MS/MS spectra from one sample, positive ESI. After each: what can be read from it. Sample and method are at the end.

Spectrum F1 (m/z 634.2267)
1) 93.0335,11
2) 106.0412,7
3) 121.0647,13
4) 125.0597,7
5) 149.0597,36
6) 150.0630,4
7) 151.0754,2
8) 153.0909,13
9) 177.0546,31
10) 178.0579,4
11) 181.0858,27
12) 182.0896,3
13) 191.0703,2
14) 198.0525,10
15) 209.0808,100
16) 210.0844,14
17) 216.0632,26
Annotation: Low-mass fragments fit 125.0597 C7H9O2+, 121.0647 C8H9O+, 93.0335 C6H5O+. Elutes at 137 s.

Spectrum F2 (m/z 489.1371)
1) 85.0293,4 C4H5O2+
2) 86.0970,2
3) 87.0450,4 C4H7O2+
4) 89.0604,1 C4H9O2+
5) 97.0292,3 C5H5O2+
6) 99.0445,1
7) 103.0398,3 C4H7O3+
8) 109.0295,3
9) 113.0605,1
10) 123.0452,1
11) 127.0404,4
12) 131.0717,4
13) 133.0875,1
14) 140.0682,33
15) 141.0729,1
16) 145.0515,3
17) 160.0379,1
18) 161.0480,2
19) 161.0597,9 C10H9O2+
20) 177.0180,1 C9H5O4+
21) 177.0569,1
22) 192.0391,29 C8H9NaO4+•
23) 193.0469,7 C8H10NaO4+
24) 193.0856,6 C11H13O3+
25) 196.0621,3
26) 209.0843,1
27) 224.0551,11
28) 240.0317,2
29) 306.0726,1
30) 319.0795,5 C14H16NaO7+
31) 376.0389,1
32) 417.1768,1
33) 458.1256,4
34) 459.1288,3
35) 475.1313,1
36) 489.1365,100 precursor
Annotation: Likely formula C22H26O11 ([M+Na]+, ion C22H26NaO11+). Elutes at 137 s.

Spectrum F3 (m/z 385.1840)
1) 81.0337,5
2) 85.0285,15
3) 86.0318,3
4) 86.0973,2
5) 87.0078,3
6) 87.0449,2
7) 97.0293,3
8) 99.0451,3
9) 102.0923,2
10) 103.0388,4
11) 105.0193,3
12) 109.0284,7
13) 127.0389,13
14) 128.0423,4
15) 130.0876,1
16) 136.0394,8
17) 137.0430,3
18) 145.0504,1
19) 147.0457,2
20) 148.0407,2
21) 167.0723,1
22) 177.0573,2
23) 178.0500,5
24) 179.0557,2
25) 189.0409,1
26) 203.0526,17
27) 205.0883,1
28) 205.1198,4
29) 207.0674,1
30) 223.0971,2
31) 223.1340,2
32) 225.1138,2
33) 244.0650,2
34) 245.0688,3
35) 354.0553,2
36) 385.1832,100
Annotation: Precursor loses C6H12O6 to 205.1198. Low-mass fragments fit 127.0389 C6H7O3+, 109.0284 C6H5O2+, 103.0388 C4H7O3+, 87.0078 C3H3O3+, 85.0285 C4H5O2+, 81.0337 C5H5O+. Elutes at 138 s.

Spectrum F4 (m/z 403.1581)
1) 81.0336,5 C5H5O+
2) 85.0285,16 C4H5O2+
3) 86.0973,6
4) 87.0086,4
5) 91.0544,6 C7H7+
6) 97.0294,4
7) 105.0184,7 C3H5O4+
8) 105.0348,6
9) 109.0285,8 C6H5O2+
10) 127.0389,19 C6H7O3+
11) 128.0433,2
12) 136.0406,2
13) 140.0721,4
14) 141.0540,5 C7H9O3+
15) 152.0707,19
16) 164.0732,3
17) 179.0726,4
18) 182.0812,27
19) 189.0421,5
20) 192.1047,3
21) 193.0889,4
22) 206.0816,8
23) 220.0972,4
24) 224.0568,2
25) 231.0538,3
26) 234.9938,3
27) 241.0824,5
28) 241.1047,100 C10H18NaO5+
29) 242.1077,14
30) 248.0917,39
31) 261.0417,10
32) 308.1171,4
33) 334.0912,4
34) 352.1028,4
Annotation: Likely formula C16H28O10 ([M+Na]+, ion C16H28NaO10+). Elutes at 138 s.

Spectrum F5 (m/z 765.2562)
1) 121.0295,3
2) 128.1067,3
3) 145.0497,4 C6H9O4+
4) 175.0408,7
5) 177.0564,7
6) 185.0442,3 C8H9O5+
7) 193.0868,3 C11H13O3+
8) 193.1038,3
9) 207.0652,31 C11H11O4+
10) 249.0053,3
11) 303.8694,3
12) 322.1350,3 C24H18O+•
13) 462.4327,3
14) 515.2905,4
15) 596.8575,3
16) 603.2160,18 C23H39O18+
17) 604.2159,5
18) 656.0231,3
19) 765.2563,100 precursor
Annotation: [M+Na]+ of C34H46O18; a weak lead is Eleutheroside E, COc1cc(C2OCC3C(c4cc(OC)c(OC5OC(CO)C(O)C(O)C5O)c(OC)c4)OCC23)cc(OC)c1OC1OC(CO)C(O)C(O)C1O or something close to it. This scan alone may not settle the call. Elutes at 138 s.
Chance of each structure for C34H46O18 [M+Na]+: Eleutheroside E, COc1cc(C2OCC3C(c4cc(OC)c(OC5OC(CO)C(O)C(O)C5O)c(OC)c4)OCC23)cc(OC)c1OC1OC(CO)C(O)C(O)C1O, p=52%; COc1cc2c(c(OC)c1OC1OC(CO)C(O)C(O)C1O)C1c3c(cc(OC)c(OC4OC(CO)C(O)C(O)C4O)c3OC)OCC(C2)C1CO (in silico), p=3%; other, p=45%

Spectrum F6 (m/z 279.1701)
1) 81.0341,5 C5H5O+
2) 81.0708,5 C6H9+
3) 85.0292,5 C4H5O2+
4) 86.0966,100 C5H12N+
5) 87.1008,5
6) 91.0551,6 C7H7+
7) 95.0865,5 C7H11+
8) 97.0294,7 C5H5O2+
9) 98.9763,4
10) 99.0449,2
11) 105.0709,2
12) 107.0865,2
13) 109.0284,20 C6H5O2+
14) 109.1021,3
15) 119.0505,9
16) 120.0808,34 C8H10N+
17) 121.0854,2
18) 121.1019,2
19) 127.0402,5
20) 135.0457,5
21) 136.0407,6
22) 147.0443,16 C9H7O2+
23) 147.1182,2
24) 149.0238,9 C8H5O3+
25) 166.0866,15 C9H12NO2+
26) 173.0618,2
27) 177.0567,4
28) 178.0523,6
29) 191.0418,6
30) 191.0719,3
31) 239.0892,56
32) 240.0968,6
33) 279.1735,7 precursor
Annotation: Likely formula C15H22N2O3 ([M+H]+, ion C15H23N2O3+). Likely class: Carboxylic acids and derivatives. Elutes at 139 s.

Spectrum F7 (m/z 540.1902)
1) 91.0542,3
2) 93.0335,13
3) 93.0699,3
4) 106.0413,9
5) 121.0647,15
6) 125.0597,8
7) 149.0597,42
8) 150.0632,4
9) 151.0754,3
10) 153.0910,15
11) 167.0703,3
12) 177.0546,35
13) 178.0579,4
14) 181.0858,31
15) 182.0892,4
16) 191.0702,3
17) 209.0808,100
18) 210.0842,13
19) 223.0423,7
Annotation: Low-mass fragments fit 125.0597 C7H9O2+, 121.0647 C8H9O+, 93.0335 C6H5O+. Elutes at 139 s.

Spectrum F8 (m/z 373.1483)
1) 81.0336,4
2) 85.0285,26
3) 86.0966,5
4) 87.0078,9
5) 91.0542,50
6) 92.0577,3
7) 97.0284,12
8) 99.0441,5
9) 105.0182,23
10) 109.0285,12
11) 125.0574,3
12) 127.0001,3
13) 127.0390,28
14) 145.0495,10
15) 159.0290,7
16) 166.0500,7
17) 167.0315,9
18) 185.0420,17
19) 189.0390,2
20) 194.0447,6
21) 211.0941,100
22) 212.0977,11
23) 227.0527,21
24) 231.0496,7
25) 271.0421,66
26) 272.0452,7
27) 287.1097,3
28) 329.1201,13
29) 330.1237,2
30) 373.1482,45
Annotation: Precursor loses C6H10O5 to 211.0941. Low-mass fragments fit 127.0390 C6H7O3+, 109.0285 C6H5O2+, 105.0182 C3H5O4+, 99.0441 C5H7O2+, 97.0284 C5H5O2+, 91.0542 C7H7+, 87.0078 C3H3O3+, 86.0966 C5H12N+, 85.0285 C4H5O2+. Commonly read as 91.0542 (benzyl or tropylium), though other structures fit. Elutes at 139 s.

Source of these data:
Sample origin: Zea mays with Bacillus subtilis
Mass spectrometer: Q-Exactive
Study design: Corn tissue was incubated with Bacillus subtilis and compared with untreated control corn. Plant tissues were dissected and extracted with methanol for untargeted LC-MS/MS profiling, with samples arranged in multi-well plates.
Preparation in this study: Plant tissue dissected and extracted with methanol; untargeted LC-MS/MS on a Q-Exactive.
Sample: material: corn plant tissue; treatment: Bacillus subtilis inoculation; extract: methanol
Title: Corn-Bacillus Interaction V
